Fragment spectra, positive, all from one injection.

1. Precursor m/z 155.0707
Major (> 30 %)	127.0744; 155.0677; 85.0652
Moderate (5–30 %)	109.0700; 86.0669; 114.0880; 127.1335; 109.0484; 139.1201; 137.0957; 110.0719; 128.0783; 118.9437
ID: Candidate ion formulas, none certain: C8H11O3+ 0.55. If right, neutral C8H10O3, [M+H]+. Assuming C8H11O3+: assigned ions: 127.0744 C7H11O2+, 85.0652 C5H9O+. Observed at 2.5 min.

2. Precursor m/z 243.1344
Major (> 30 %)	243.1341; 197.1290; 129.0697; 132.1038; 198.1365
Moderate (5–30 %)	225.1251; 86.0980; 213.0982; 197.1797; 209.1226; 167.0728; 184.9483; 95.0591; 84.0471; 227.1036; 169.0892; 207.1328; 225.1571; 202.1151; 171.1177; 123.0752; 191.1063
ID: C11H19N2O4+; most likely C11H18N2O4 as [M+H]+. No structure assigned. Likely class: Carboxylic acids and derivatives. Observed at 2.3 min.
Annotated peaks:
  243.1341: C11H19N2O4+ (precursor)
  227.1036: C10H15N2O4+ (loss of CH4)
  225.1251: C11H17N2O3+ (loss of H2O)
  197.1290: C10H17N2O2+ (loss of CH2O2)
  132.1038: C6H14NO2+
  129.0697: C10H9+
  123.0752: C3H11N2O3+
  95.0591: C5H7N2+
  86.0980: C5H12N+
Candidates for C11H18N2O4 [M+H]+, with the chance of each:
  Pyroglutamylleucine, CC(C)CC(NC(=O)C1CCC(=O)N1)C(=O)O 38%
  PyroglutamylIsoleucine, CCC(C)C(NC(=O)C1CCC(=O)N1)C(=O)O 17%
  2-[(5-oxopyrrolidine-2-carbonyl)amino]hexanoic acid, CCCCC(NC(=O)C1CCC(=O)N1)C(=O)O 7%
  something else 38%

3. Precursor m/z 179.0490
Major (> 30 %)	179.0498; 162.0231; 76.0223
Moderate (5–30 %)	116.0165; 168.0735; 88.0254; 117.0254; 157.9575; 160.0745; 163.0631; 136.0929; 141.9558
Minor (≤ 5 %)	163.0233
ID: [M+H]+ of C5H10N2O3S; a weak lead is Cys-gly, NC(CS)C(=O)NCC(=O)O or something close to it. Likely class: Carboxylic acids and derivatives. Observed at 2.2 min.
Annotated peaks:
  179.0498: C5H11N2O3S+ (precursor)
  162.0231: C5H8NO3S+ (loss of NH3)
  116.0165: C4H6NOS+ (loss of CH5NO2)
  76.0223: C2H6NS+
Candidates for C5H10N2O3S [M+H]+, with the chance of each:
  Cys-gly, NC(CS)C(=O)NCC(=O)O 57%
  S-glycyl-cysteine, NCC(=O)SCC(N)C(=O)O 7%
  something else 36%

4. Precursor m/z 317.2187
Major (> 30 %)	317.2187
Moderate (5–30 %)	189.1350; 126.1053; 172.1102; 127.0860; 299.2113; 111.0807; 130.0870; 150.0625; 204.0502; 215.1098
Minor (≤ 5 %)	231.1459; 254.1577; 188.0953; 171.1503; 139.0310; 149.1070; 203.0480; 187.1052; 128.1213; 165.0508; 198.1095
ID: Candidate ion formulas, none certain: C14H29N4O4+ 0.69. If right, neutral C14H28N4O4, [M+H]+. Assuming C14H29N4O4+: assigned ions: 299.2113 C14H27N4O3+, 231.1459 C9H19N4O3+, 189.1350 C7H17N4O2+, 171.1503 C9H19N2O+, 149.1070 C9H13N2+, 130.0870 C6H12NO2+, 127.0860 C6H11N2O+, 111.0807 C7H11O+. Observed at 2.1 min.

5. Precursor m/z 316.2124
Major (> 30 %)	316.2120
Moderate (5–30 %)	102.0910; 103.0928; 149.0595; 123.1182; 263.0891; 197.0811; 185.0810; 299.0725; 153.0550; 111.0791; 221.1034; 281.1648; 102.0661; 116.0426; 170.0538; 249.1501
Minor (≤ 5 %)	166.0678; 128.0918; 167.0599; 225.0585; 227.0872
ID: Composition C16H30NO5+; not identified further. This scan alone may not settle the call. Observed at 2.2 min.

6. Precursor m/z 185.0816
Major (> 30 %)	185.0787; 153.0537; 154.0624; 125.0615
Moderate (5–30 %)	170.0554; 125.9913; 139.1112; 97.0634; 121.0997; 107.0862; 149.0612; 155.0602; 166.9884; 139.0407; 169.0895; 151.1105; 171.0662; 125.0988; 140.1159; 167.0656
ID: C9H13O4+; most likely C9H12O4 as [M+H]+. No structure assigned. Observed at 2.2 min.
Annotated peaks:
  171.0662: C8H11O4+ (loss of CH2)
  153.0537: C8H9O3+ (loss of CH4O)
  149.0612: C9H9O2+ (loss of 2 H2O)
  139.0407: C7H7O3+ (loss of C2H6O)
  125.0615: C7H9O2+ (loss of C2H4O2)
  107.0862: C8H11+ (loss of CH2O4)
  97.0634: C6H9O+ (loss of C3H4O3)
Candidates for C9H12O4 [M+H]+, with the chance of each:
  3,4,5-Trimethoxyphenol, COc1cc(O)cc(OC)c1OC 15%
  ubiquinol-0, COc1c(O)cc(C)c(O)c1OC 5%
  2,3,5-trimethoxyphenol, COc1cc(O)c(OC)c(OC)c1 4%
  something else 76%

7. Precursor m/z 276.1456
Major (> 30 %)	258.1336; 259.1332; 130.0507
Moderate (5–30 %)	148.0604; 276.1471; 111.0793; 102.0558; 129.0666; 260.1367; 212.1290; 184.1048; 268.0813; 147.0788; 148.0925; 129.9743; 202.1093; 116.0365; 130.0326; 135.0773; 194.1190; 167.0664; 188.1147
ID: C12H22NO6+; most likely C12H21NO6 as [M+H]+. No structure assigned. This scan alone may not settle the call. Observed at 2.3 min.
Annotated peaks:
  276.1471: C12H22NO6+ (precursor)
  258.1336: C12H20NO5+ (loss of H2O)
  212.1290: C11H18NO3+ (loss of CH2O2 + H2O)
  202.1093: C9H16NO4+ (loss of C3H6O2)
  194.1190: C11H16NO2+ (loss of CH6O4)
  148.0604: C5H10NO4+
  147.0788: C10H11O+
  130.0507: C5H8NO3+
  111.0793: C7H11O+
  102.0558: C4H8NO2+
Candidates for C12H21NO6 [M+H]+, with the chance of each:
  CCCC(O)CCC(=O)NC(CCC(=O)O)C(=O)O (in silico) 7%
  2-(3-hydroxyheptanoylamino)pentanedioic acid, CCCCC(O)CC(=O)NC(CCC(=O)O)C(=O)O (in silico) 7%
  something else 86%

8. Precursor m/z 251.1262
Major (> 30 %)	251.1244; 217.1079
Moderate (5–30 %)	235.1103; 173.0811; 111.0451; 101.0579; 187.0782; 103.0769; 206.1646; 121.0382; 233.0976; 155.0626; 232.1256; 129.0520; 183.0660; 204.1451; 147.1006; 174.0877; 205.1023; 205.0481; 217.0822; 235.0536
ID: Best ion formula, uncertain: C12H20NaO4+. This scan alone may not settle the call. Observed at 2.3 min.

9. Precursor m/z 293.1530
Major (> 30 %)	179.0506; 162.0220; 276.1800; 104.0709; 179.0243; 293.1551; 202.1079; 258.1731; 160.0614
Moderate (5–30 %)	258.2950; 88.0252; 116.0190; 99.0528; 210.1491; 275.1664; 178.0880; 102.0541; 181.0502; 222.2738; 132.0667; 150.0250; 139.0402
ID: Best ion formula, uncertain: C12H25N2O4S+. This scan alone may not settle the call. Observed at 2.3 min.
Annotated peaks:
  293.1551: C12H25N2O4S+ (precursor)
  210.1491: C12H20NO2+ (loss of H5NO2S)
  202.1079: C9H16NO4+ (loss of C3H9NS)
  162.0220: C5H8NO3S+
  160.0614: C6H10NO4+
  139.0402: C7H7O3+
  132.0667: C5H10NO3+
  104.0709: C4H10NO2+
  102.0541: C4H8NO2+
Candidates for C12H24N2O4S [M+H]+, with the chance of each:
  S-(1-hydroxy-3-methylhexan-3-yl)-cysteinylglycine, CCCC(C)(CCO)SCC(N)C(=O)NCC(=O)O 32%
  CCCC(SCC(N)C(=O)NCC(=O)O)C(C)CO 7%
  something else 61%

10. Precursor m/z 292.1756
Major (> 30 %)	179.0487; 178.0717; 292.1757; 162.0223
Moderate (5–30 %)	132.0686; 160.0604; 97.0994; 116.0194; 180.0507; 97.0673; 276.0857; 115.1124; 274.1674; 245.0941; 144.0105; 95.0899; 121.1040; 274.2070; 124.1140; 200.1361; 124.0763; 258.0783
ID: Low-mass fragments fit 124.1140 C8H14N+, 97.0994 C7H13+. Observed at 2.2 min.

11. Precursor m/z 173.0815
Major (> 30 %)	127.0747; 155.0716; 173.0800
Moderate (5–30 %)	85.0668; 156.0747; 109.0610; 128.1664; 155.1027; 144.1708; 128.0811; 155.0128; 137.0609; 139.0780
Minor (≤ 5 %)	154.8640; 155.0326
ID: C8H13O4+; most likely C8H12O4 as [M+H]+. No structure assigned. This scan alone may not settle the call. Observed at 2.5 min.
Annotated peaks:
  173.0800: C8H13O4+ (precursor)
  155.0716: C8H11O3+ (loss of H2O)
  137.0609: C8H9O2+ (loss of 2 H2O)
  127.0747: C7H11O2+ (loss of CH2O2)

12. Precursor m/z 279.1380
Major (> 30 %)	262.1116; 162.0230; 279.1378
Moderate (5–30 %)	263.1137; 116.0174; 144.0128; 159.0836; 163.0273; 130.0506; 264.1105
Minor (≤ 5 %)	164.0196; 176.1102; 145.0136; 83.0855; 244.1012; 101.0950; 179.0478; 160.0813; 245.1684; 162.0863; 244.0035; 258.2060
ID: C11H23N2O4S+; most likely C11H22N2O4S as [M+H]+. No structure assigned. Likely class: Carboxylic acids and derivatives. Observed at 2.1 min.
Annotated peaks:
  279.1378: C11H23N2O4S+ (precursor)
  262.1116: C11H20NO4S+ (loss of NH3)
  176.1102: C8H18NOS+
  162.0230: C5H8NO3S+
  159.0836: C8H15OS+
  144.0128: C5H6NO2S+
  130.0506: C5H8NO3+
  116.0174: C4H6NOS+

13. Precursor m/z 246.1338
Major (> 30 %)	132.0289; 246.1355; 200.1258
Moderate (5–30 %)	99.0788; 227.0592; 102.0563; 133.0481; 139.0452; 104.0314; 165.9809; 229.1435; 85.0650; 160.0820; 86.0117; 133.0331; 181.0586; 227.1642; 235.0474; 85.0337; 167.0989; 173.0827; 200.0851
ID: Best ion formula, uncertain: C11H20NO5+. This scan alone may not settle the call. Observed at 2.1 min.

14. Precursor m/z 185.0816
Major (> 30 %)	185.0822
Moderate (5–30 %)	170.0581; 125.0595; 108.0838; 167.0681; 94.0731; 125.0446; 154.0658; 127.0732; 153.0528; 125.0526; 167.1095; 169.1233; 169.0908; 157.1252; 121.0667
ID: Composition C9H13O4+; not identified further. This scan alone may not settle the call. Observed at 2.2 min.

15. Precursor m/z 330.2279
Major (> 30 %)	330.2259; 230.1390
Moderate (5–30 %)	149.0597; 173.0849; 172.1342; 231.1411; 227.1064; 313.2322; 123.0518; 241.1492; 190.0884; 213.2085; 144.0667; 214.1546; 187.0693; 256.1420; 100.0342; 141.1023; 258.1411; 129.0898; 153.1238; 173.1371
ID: Best ion formula, uncertain: C17H32NO5+. This scan alone may not settle the call. Observed at 2.4 min.

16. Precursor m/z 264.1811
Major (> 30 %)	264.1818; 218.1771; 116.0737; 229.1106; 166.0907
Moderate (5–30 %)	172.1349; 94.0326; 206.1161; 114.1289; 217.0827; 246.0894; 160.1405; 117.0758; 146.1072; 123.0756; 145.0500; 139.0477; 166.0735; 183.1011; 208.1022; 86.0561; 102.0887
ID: Neutral losses: CH2O2 to 218.1771. Low-mass fragments fit 114.1289 C7H16N+. Observed at 2.2 min.

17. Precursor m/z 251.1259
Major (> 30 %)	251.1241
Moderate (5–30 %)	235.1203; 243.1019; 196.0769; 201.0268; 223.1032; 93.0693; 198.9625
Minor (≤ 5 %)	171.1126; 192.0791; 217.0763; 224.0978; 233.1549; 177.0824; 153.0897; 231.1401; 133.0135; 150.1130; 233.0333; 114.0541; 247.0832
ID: Best ion formula, uncertain: C12H20NaO4+. This scan alone may not settle the call. Observed at 2.2 min.

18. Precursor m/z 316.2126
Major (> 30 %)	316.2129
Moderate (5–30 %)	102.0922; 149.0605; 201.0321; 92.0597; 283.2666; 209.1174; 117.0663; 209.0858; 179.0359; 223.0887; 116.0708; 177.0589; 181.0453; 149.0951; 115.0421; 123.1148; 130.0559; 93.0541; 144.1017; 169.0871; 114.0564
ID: Composition C16H30NO5+; not identified further. This scan alone may not settle the call. Observed at 2.2 min.

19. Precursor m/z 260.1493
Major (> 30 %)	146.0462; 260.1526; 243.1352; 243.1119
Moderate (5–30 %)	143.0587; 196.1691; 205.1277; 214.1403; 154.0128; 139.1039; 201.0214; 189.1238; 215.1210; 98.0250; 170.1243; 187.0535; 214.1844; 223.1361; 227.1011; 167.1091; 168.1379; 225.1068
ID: Best ion formula, uncertain: C12H22NO5+. This scan alone may not settle the call. Some main peaks are unassigned, so the spectrum may be mixed. Observed at 2.4 min.

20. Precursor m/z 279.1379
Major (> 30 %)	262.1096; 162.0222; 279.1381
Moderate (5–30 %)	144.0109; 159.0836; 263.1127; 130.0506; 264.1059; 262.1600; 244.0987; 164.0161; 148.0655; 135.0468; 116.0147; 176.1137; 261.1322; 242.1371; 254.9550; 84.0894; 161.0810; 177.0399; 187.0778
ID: C11H23N2O4S+; most likely C11H22N2O4S as [M+H]+. No structure assigned. Observed at 2.1 min.
Annotated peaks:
  279.1381: C11H23N2O4S+ (precursor)
  262.1096: C11H20NO4S+ (loss of NH3)
  244.0987: C11H18NO3S+ (loss of H2O + NH3)
  187.0778: C9H15O2S+ (loss of C2H8N2O2)
  162.0222: C5H8NO3S+
  161.0810: C7H13O4+
  159.0836: C8H15OS+
  144.0109: C5H6NO2S+
  135.0468: C5H11O2S+
  130.0506: C5H8NO3+

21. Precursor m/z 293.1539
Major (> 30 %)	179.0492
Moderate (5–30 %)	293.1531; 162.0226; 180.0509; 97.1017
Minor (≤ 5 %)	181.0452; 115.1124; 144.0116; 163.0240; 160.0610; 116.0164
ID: Likely S-(1-hydroxy-3-methylhexan-3-yl)-cysteinylglycine, CCCC(C)(CCO)SCC(N)C(=O)NCC(=O)O or a close isomer (C12H24N2O4S, [M+H]+). Observed at 2.2 min.
Annotated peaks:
  293.1531: C12H25N2O4S+ (precursor)
  179.0492: C5H11N2O3S+
  162.0226: C5H8NO3S+
  97.1017: C7H13+
Candidates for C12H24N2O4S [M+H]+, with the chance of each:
  S-(1-hydroxy-3-methylhexan-3-yl)-cysteinylglycine, CCCC(C)(CCO)SCC(N)C(=O)NCC(=O)O 73%
  something else 27%

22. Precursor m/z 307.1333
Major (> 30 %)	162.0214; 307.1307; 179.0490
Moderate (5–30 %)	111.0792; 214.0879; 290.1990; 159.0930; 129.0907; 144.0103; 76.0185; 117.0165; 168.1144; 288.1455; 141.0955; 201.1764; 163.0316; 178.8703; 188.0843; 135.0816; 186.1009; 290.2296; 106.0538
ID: Best ion formula, uncertain: C12H23N2O5S+. Observed at 2.3 min.
Annotated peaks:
  307.1307: C12H23N2O5S+ (precursor)
  214.0879: C10H16NO2S+ (loss of C2H7NO3)
  179.0490: C5H11N2O3S+
  163.0316: C8H7N2S+
  162.0214: C5H8NO3S+
  159.0930: C10H11N2+
  144.0103: C5H6NO2S+
  135.0816: C9H11O+
  129.0907: C7H13O2+
  117.0165: C4H5O4+
  111.0792: C7H11O+
Candidates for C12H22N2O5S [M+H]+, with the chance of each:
  CCCCC(O)CC(=O)NC(CS)C(=O)NCC(=O)O (in silico) 11%
  something else 89%

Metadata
Organism: Homo sapiens
MS platform: maXis
Material: skin swab, armpit
Time: Week 10
Clinical group: healthy
Method: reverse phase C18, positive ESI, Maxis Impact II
Title: Lululemon clothes study
